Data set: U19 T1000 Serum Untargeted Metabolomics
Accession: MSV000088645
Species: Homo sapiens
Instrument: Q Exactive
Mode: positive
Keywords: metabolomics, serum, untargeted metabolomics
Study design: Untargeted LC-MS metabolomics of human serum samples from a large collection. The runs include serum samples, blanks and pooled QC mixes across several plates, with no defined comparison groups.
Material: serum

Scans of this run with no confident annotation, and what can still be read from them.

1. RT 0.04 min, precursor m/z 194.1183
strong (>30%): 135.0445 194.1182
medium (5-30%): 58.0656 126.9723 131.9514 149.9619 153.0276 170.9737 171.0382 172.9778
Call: Composition C11H16NO2+; not identified further. A better scan would help confirm this.

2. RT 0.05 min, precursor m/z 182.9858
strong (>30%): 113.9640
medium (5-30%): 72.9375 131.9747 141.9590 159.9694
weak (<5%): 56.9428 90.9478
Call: Likely inorganic or metal-containing ion. (p = 0.80)

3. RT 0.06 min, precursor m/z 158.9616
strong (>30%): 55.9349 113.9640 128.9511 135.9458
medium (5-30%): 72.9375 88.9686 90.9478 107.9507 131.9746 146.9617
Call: Likely inorganic or metal-containing ion. (p = 0.80)

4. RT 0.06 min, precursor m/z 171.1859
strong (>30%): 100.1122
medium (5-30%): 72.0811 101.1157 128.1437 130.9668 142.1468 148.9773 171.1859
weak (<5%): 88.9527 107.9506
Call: Likely formula C10H22N2 ([M+H]+, ion C10H23N2+). (p = 0.88).
Structure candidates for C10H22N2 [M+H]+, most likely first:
N,N,N',N'-tetraethylethene-1,2-diamine, CCN(C=CN(CC)CC)CC: 17%
something else: 83%
Assigned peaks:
171.1859 precursor
128.1437 C8H18N+ (C2H5N lost)
100.1122 C6H14N+ (C4H9N lost)
72.0811 C4H10N+ (C6H13N lost)

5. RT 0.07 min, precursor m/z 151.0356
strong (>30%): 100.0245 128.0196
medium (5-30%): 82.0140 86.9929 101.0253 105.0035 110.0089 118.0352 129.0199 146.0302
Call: Probably not a sample metabolite as such: magnesium adduct ion, MgC5H7N2O2+. (p = 0.79)

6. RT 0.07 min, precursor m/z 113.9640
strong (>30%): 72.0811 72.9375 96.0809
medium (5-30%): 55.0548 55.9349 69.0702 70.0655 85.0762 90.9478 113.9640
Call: Probably not a sample metabolite as such: iron adduct ion, FeC2H4NO+. A better scan would help confirm this. (p = 0.95)

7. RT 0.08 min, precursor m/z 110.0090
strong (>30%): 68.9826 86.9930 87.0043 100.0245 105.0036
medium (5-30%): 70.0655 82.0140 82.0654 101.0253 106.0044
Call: Probably not a sample metabolite as such: magnesium adduct ion, MgC3H4NO2+. (p = 0.96)

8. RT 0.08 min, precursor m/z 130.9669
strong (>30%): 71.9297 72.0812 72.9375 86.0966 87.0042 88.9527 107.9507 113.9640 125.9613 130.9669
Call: Probably not a sample metabolite as such: iron adduct ion, FeC2H5NO2+. (p = 0.97)

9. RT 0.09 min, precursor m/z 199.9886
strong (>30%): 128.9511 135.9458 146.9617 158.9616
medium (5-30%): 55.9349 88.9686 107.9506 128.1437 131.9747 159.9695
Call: Likely inorganic or metal-containing ion. (p = 0.80)

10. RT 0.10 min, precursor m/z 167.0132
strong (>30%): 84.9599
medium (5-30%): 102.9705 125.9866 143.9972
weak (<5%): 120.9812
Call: Likely inorganic or metal-containing ion. (p = 0.80)

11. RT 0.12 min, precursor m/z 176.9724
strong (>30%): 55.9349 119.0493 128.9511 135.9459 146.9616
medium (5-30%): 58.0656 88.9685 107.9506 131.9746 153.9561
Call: Likely inorganic or metal-containing ion. (p = 0.80)

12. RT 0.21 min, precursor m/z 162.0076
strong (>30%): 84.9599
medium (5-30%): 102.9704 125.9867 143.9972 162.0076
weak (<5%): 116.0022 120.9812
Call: Likely inorganic or metal-containing ion. (p = 0.80)

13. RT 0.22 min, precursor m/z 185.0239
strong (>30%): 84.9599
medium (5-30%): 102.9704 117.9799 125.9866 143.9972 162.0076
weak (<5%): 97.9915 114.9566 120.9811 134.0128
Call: Probably not a sample metabolite as such: calcium adduct ion, CaC5H9N2O3+. (p = 0.93)

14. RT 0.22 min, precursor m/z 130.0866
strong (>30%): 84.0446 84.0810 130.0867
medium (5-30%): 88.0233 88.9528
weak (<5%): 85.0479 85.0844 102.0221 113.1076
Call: Likely formula C6H11NO2 ([M+H]+, ion C6H12NO2+). Class: Carboxylic acids and derivatives. A better scan would help confirm this. (p = 0.91).
Structure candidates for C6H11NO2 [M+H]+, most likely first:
Pipecolic acid, O=C(O)C1CCCCN1: 32%
2-(prop-1-en-2-ylamino)propanoic acid, C=C(C)NC(C)C(=O)O: 7%
something else: 61%
Assigned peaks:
130.0867 precursor
84.0810 C5H10N+ (CH2O2 lost)
84.0446 C4H6NO+ (C2H6O lost)

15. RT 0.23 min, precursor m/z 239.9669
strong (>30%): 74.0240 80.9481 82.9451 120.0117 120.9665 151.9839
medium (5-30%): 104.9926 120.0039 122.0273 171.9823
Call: Likely inorganic or metal-containing ion. A better scan would help confirm this. (p = 0.78)

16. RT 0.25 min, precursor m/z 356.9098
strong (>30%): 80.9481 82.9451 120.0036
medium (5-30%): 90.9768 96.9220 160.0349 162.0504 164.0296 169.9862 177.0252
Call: Likely inorganic or metal-containing ion. A better scan would help confirm this. (p = 0.78)

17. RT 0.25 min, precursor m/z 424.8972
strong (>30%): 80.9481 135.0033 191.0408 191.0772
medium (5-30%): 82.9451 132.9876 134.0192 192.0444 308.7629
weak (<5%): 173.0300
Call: Likely inorganic or metal-containing ion. A better scan would help confirm this. (p = 0.78)

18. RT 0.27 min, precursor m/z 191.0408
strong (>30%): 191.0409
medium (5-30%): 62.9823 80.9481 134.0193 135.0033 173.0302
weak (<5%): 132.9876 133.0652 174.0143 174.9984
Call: Mass differences fit NH3 to 174.0143, H2O to 173.0302.

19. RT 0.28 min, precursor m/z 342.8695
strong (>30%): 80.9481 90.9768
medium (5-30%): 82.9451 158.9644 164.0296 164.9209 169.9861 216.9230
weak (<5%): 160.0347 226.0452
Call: Likely inorganic or metal-containing ion. (p = 0.80)

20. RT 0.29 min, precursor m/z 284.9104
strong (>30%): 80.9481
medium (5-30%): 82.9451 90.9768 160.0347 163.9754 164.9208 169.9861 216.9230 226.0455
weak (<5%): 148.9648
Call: Likely inorganic or metal-containing ion. (p = 0.80)

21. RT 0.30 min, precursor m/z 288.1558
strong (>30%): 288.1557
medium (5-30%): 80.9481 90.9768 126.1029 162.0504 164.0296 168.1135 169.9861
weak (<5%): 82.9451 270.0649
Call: Tentative composition C12H22N3O5+. The call may need more than this one scan. (p = 0.63).
Structure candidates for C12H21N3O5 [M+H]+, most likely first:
NCCCCC(NC(=O)C1CCCN1C(=O)O)C(=O)O: 39%
something else: 61%
Assigned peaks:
288.1557 precursor
168.1135 C8H14N3O+
164.0296 C3H6N3O5+
162.0504 C4H8N3O4+
126.1029 C6H12N3+

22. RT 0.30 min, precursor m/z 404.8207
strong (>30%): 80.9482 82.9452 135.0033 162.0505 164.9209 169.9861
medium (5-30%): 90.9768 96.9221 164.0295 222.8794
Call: Likely inorganic or metal-containing ion. (p = 0.65)

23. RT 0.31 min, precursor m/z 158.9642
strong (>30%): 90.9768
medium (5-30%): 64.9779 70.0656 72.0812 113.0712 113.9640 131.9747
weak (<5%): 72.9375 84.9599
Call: Likely inorganic or metal-containing ion. A better scan would help confirm this. (p = 0.76)

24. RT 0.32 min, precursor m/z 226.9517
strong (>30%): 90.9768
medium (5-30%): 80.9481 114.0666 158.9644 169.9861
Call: Probably not a sample metabolite as such: salt cluster ion, C3H3O6Na4+. (p = 0.97)

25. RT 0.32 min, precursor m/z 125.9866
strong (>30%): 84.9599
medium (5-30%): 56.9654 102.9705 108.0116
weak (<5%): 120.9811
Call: Probably not a sample metabolite as such: calcium adduct ion, CaC3H4NO2+. (p = 0.65)

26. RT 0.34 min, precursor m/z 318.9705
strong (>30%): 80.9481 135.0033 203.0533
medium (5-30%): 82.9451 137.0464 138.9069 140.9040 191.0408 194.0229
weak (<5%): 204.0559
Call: Mass differences fit C6H12O6 to 138.9069.

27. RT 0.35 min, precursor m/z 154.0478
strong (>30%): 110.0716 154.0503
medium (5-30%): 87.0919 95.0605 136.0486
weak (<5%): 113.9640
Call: No annotation.

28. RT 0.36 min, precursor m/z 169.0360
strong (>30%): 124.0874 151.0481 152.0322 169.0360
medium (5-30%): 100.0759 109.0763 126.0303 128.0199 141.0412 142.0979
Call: Composition C5H5N4O3+; not identified further. Much of the strong signal is not assigned to this ion.

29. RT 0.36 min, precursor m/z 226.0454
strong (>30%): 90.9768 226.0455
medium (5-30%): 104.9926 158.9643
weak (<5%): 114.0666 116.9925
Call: Likely inorganic or metal-containing ion. (p = 0.80)

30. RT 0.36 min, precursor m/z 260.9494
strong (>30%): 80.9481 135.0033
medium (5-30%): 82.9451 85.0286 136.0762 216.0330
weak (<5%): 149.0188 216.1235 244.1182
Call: Not annotated.

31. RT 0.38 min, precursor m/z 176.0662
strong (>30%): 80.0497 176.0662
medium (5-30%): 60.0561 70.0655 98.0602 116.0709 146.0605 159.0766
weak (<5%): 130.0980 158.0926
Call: Tentative composition C5H10N3O4+. Possibly formed in the source.

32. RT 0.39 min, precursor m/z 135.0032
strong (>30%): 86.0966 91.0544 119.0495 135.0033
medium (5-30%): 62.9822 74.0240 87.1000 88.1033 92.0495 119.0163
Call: Unassigned.

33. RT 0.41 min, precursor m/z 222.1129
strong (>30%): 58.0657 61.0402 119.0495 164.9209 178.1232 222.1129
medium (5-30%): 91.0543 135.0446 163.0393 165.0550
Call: Composition C12H16NO3+; not identified further. (p = 1.00).
Assigned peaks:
222.1129 precursor
178.1232 C11H16NO+ (CO2 lost)
165.0550 C9H9O3+ (C3H7N lost)
163.0393 C9H7O3+ (C3H9N lost)
135.0446 C8H7O2+ (C4H9NO lost)
119.0495 C8H7O+
91.0543 C7H7+
58.0657 C3H8N+

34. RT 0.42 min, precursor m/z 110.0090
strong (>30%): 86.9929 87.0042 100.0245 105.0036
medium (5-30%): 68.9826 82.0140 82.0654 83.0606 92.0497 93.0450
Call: Probably not a sample metabolite as such: magnesium adduct ion, MgC3H4NO2+. (p = 0.96)
